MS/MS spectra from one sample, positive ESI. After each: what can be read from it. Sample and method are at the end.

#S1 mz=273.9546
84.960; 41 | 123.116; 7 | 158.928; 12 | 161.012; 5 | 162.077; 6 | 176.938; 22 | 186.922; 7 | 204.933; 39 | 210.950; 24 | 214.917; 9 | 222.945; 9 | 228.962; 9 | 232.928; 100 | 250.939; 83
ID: Likely inorganic or metal-containing ion. Estimated probability 0.80. It comes off at 251 s.

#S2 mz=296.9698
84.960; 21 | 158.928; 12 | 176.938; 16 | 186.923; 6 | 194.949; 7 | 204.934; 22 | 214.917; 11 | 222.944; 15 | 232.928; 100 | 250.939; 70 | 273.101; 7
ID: Likely inorganic or metal-containing ion. Estimated probability 0.80. It comes off at 272 s.

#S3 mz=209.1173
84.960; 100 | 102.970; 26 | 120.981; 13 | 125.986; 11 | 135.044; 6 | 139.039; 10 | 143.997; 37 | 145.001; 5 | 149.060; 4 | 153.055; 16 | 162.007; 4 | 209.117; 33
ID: Neutral losses: C4H8 to 153.055. Best ion formula, uncertain: C12H17O3+. Another ion of the same compound would help confirm this. Some main peaks are unassigned, so the spectrum may be mixed. It comes off at 270 s.

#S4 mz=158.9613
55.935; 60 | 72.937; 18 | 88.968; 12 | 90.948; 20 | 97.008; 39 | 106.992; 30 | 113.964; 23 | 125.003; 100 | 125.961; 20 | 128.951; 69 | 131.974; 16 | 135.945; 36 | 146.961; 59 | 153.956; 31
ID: Likely inorganic or metal-containing ion. Estimated probability 0.80. It comes off at 252 s.

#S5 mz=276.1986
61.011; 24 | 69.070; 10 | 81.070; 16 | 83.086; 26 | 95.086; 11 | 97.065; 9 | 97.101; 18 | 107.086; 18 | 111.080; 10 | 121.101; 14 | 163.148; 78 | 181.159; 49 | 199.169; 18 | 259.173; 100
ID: Neutral losses: NH3 to 259.173. Ranked ion formulas (unconfirmed): C14H30NO2S+ (97% of fragment height). If right, neutral C14H29NO2S, [M+H]+. Under C14H30NO2S+: peaks explained: 259.173 C14H27O2S+, 163.148 C12H19+. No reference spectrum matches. It comes off at 290 s.

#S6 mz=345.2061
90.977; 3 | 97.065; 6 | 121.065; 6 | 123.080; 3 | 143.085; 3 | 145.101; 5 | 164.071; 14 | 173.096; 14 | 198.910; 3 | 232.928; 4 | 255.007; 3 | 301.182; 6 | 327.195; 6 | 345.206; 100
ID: Neutral losses: H2O to 327.195. Fragments: 173.096 C12H13O+, 97.065 C6H9O+. Ion C21H29O4+, likely [M+H]+ of C21H28O4; structure open. Class: Steroids and steroid derivatives. Estimated probability 0.90. It comes off at 252 s.
Ranked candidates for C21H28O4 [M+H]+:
21-hydroxypregn-4-ene-3,11,20-trione, CC12CCC(=O)C=C1CCC1C2C(=O)CC2(C)C(C(=O)CO)CCC12 0.37
CC(=O)C12OC1CC1C3CCC4=CC(=O)CCC4(C)C3C(O)CC12C 0.11
CC12C(=CC(=O)CC1O)CCC1C2=CCC2(C)C(C(=O)CO)CCC12 0.08
CC12CCC(=O)C=C1CC(O)C1C2=CCC2(C)C(C(=O)CO)CCC12 0.06
not listed 0.38

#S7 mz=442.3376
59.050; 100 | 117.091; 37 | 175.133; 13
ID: Main product ions: 175.133 C9H19O3+, 117.091 C6H13O2+, 59.050 C3H7O+. [M+NH4]+ of C21H44O8, probably PPG (7), CC(O)COC(C)COC(C)COC(C)COC(C)COC(C)COC(C)CO. Class: Organooxygen compounds. Estimated probability 0.86. It comes off at 255 s.
Ranked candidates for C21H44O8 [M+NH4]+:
PPG (7), CC(O)COC(C)COC(C)COC(C)COC(C)COC(C)COC(C)CO 0.86
CC(O)COCC(C)OCC(C)OCC(C)OCC(C)OCC(C)OCC(C)O 0.03
not listed 0.11

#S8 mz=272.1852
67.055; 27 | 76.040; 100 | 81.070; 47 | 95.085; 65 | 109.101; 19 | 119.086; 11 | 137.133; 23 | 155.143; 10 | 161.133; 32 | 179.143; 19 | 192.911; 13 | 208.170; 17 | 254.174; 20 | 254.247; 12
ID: Neutral losses: H2O to 254.174, CH2O2 + H2O to 208.170. Fragment formulas: 95.085 C7H11+, 76.040 C2H6NO2+. A weak lead: FA 12:1;O amide of glycine, C14H25NO4, [M+H]+. Estimated probability 0.63. It comes off at 282 s.

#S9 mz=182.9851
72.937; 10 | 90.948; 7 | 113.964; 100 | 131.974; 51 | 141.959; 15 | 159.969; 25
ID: Likely inorganic or metal-containing ion. Estimated probability 0.80. It comes off at 255 s.

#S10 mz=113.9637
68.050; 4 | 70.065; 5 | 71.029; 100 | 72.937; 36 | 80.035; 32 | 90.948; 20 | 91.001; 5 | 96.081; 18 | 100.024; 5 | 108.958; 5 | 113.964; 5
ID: Probably not a sample metabolite as such: iron adduct ion, FeC2H4NO+. This scan alone may not settle the call. Estimated probability 0.95. It comes off at 256 s.

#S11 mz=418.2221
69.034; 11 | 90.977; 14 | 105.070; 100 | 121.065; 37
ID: Assigned ions: 121.065 C8H9O+, 105.070 C8H9+, 69.034 C4H5O+. Ion C23H32NO6+, likely [M+NH4]+ of C23H28O6; structure open. Estimated probability 0.71. It comes off at 292 s.
Ranked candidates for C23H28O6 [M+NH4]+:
Cc1ccc(C2OC(C(O)CO)C3OC(c4ccc(C)cc4)OC(C)C3O2)cc1 (in silico) 0.08
Cc1ccc(C2COC3COC(c4ccc(C)cc4)OC3C(C(O)CO)O2)cc1 0.04
Cc1ccc(C2OC3COC(c4ccc(C)c(C)c4)OC3C(C(O)CO)O2)cc1 0.04
not listed 0.84

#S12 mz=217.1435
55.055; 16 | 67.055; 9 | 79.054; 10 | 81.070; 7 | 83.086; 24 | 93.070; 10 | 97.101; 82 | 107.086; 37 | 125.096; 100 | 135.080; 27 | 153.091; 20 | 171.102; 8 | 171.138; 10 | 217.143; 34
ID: Fragment formulas: 125.096 C8H13O+, 107.086 C8H11+, 97.101 C7H13+. Tentatively azelaic acid monoethyl ester, CCOC(=O)CCCCCCCC(=O)O (C11H20O4, [M+H]+). Estimated probability 0.55. It comes off at 274 s.
Ranked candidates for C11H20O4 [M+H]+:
azelaic acid monoethyl ester, CCOC(=O)CCCCCCCC(=O)O 0.55
Undecanedioic acid, O=C(O)CCCCCCCCCC(=O)O 0.03
not listed 0.42

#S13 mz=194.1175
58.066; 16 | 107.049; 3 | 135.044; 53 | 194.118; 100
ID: Neutral losses: C3H9N to 135.044. Fragment formulas: 135.044 C8H7O2+, 58.066 C3H8N+. Tentatively (4-carboxyphenyl)methyl-trimethylazanium, C[N+](C)(C)Cc1ccc(C(=O)O)cc1 (C11H16NO2, [M]+). Estimated probability 0.58. It comes off at 252 s.
Ranked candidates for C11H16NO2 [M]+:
(4-carboxyphenyl)methyl-trimethylazanium, C[N+](C)(C)Cc1ccc(C(=O)O)cc1 0.58
(3-carboxyphenyl)methyl-trimethylazanium, C[N+](C)(C)Cc1cccc(C(=O)O)c1 0.06
not listed 0.36

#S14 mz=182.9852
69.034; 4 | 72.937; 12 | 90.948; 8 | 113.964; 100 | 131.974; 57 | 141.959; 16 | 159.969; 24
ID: Likely inorganic or metal-containing ion. Estimated probability 0.80. It comes off at 293 s.

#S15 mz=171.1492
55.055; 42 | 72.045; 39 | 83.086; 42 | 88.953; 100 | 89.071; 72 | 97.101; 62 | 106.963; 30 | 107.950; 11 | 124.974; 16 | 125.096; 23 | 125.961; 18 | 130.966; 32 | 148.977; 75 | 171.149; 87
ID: Fragment formulas: 97.101 C7H13+, 89.071 C3H9N2O+, 83.086 C6H11+, 55.055 C4H7+. Ion C9H19N2O+, likely [M+H]+ of C9H18N2O; structure open. Estimated probability 0.76. It comes off at 274 s.
Ranked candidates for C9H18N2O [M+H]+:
3-Cyclohexyl-1,1-dimethylurea, CN(C)C(=O)NC1CCCCC1 0.19
not listed 0.81

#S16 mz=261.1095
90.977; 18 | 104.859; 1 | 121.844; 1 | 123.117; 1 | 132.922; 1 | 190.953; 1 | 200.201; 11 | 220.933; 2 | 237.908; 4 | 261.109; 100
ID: Ion formula C13H18NaO4+; adduct and structure open. Another ion of the same compound would help confirm this. It comes off at 254 s.

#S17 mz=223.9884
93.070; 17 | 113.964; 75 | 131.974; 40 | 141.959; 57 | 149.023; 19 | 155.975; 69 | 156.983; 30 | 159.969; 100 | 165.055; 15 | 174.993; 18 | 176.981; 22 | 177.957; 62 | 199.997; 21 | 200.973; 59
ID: Likely inorganic or metal-containing ion. Estimated probability 0.80. It comes off at 273 s.

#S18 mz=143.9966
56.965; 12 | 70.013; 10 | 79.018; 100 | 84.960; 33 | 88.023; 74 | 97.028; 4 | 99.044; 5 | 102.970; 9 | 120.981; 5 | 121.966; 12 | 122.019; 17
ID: Likely inorganic or metal-containing ion. This scan alone may not settle the call. Estimated probability 0.78. It comes off at 290 s.

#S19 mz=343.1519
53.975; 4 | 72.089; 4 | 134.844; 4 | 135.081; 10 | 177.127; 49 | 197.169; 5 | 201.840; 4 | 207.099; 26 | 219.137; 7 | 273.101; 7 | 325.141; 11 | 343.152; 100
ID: Neutral losses: H2O to 325.141. Assigned ions: 207.099 C10H16NaO3+, 177.127 C12H17O+. Tentatively a Zearalenol, CC1CCCC(O)CCCC=Cc2cc(O)cc(O)c2C(=O)O1 (C18H24O5, [M+Na]+). Estimated probability 0.55. It comes off at 275 s.
Ranked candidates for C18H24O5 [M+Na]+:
a Zearalenol, CC1CCCC(O)CCCC=Cc2cc(O)cc(O)c2C(=O)O1 0.55
not listed 0.45

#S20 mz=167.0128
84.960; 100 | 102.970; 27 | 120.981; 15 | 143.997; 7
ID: Likely inorganic or metal-containing ion. Estimated probability 0.80. It comes off at 266 s.

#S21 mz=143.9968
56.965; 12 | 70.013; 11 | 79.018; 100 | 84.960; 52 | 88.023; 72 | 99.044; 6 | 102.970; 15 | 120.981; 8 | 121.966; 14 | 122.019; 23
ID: Likely inorganic or metal-containing ion. This scan alone may not settle the call. Estimated probability 0.78. It comes off at 258 s.

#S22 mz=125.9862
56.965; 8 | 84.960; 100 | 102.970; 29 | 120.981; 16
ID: Probably not a sample metabolite as such: calcium adduct ion, CaC3H4NO2+. Estimated probability 0.65. It comes off at 265 s.

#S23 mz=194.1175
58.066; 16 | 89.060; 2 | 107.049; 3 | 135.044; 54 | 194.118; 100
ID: Neutral losses: C3H9N to 135.044. Assigned ions: 135.044 C8H7O2+, 107.049 C7H7O+, 58.066 C3H8N+. Tentatively (4-carboxyphenyl)methyl-trimethylazanium, C[N+](C)(C)Cc1ccc(C(=O)O)cc1 (C11H16NO2, [M]+). Estimated probability 0.58. It comes off at 283 s.
Ranked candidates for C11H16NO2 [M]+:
(4-carboxyphenyl)methyl-trimethylazanium, C[N+](C)(C)Cc1ccc(C(=O)O)cc1 0.58
(3-carboxyphenyl)methyl-trimethylazanium, C[N+](C)(C)Cc1cccc(C(=O)O)c1 0.06
not listed 0.36

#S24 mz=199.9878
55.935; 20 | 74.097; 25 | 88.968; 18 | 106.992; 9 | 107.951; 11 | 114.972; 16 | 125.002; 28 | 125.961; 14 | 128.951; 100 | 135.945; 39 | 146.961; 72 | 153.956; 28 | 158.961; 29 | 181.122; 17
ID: Likely inorganic or metal-containing ion. Estimated probability 0.80. It comes off at 256 s.

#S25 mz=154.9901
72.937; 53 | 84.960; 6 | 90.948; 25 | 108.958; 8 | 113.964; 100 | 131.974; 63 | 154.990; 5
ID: Likely inorganic or metal-containing ion. Estimated probability 0.80. It comes off at 291 s.

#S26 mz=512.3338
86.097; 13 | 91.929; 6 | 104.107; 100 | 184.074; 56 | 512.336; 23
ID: Fragments: 184.074 C5H15NO4P+, 104.107 C5H14NO+, 86.097 C5H12N+. A weak lead: LPC 16:0;O, C24H50NO8P, [M+H]+. Estimated probability 0.98. It comes off at 290 s.

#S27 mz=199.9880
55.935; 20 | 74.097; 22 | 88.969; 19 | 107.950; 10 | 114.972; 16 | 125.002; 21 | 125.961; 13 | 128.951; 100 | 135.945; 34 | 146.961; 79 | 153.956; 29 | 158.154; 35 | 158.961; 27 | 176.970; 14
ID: Likely inorganic or metal-containing ion. Estimated probability 0.80. It comes off at 292 s.

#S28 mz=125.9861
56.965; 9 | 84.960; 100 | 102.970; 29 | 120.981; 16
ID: Probably not a sample metabolite as such: calcium adduct ion, CaC3H4NO2+. Estimated probability 0.65. It comes off at 295 s.

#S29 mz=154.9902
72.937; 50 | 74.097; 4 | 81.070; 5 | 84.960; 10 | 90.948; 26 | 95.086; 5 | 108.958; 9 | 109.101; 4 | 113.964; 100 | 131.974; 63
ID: Likely inorganic or metal-containing ion. Estimated probability 0.80. It comes off at 254 s.
